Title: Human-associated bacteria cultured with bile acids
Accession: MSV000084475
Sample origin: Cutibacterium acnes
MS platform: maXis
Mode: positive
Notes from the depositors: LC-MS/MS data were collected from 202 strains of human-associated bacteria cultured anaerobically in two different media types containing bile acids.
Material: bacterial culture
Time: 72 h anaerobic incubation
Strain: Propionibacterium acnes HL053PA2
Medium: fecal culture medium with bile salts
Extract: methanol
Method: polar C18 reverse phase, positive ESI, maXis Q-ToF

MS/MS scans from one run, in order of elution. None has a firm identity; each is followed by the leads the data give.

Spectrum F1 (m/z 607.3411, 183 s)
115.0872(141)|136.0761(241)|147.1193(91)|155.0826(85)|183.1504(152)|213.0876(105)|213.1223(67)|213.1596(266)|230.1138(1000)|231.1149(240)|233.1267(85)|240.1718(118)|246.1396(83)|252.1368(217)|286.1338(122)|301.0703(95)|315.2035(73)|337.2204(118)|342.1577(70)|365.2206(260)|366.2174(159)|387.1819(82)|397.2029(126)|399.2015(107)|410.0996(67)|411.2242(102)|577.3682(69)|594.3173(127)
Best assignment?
Fragments with one fitting formula: 136.0761 C8H10NO+, 115.0872 C5H11N2O+. Possible markers: 136.0761 (tyrosine immonium). Candidate ion formulas, none certain: C32H51N2O7S+ (87% of fragment height). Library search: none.

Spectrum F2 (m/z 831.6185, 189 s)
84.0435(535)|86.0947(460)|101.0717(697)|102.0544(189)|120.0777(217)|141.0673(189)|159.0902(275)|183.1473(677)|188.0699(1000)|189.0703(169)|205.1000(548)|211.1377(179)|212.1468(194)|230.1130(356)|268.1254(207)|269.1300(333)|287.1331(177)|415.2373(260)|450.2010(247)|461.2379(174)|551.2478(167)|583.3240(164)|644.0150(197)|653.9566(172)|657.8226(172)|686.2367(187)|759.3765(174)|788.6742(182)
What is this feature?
Fragments with one fitting formula: 102.0544 C4H8NO2+, 101.0717 C4H9N2O+, 84.0435 C4H6NO+. Possible markers: 84.0435 (glutamate or glutamine fragment). Formula: undetermined. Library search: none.

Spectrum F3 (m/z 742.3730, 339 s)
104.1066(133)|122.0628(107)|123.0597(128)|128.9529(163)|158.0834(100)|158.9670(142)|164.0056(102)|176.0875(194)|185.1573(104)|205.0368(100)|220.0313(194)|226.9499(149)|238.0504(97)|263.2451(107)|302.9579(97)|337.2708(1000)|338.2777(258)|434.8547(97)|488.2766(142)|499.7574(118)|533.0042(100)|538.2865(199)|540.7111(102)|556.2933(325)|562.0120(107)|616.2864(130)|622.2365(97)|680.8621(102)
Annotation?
Fragments with one fitting formula: 104.1066 C5H14NO+. Formula: undetermined. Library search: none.
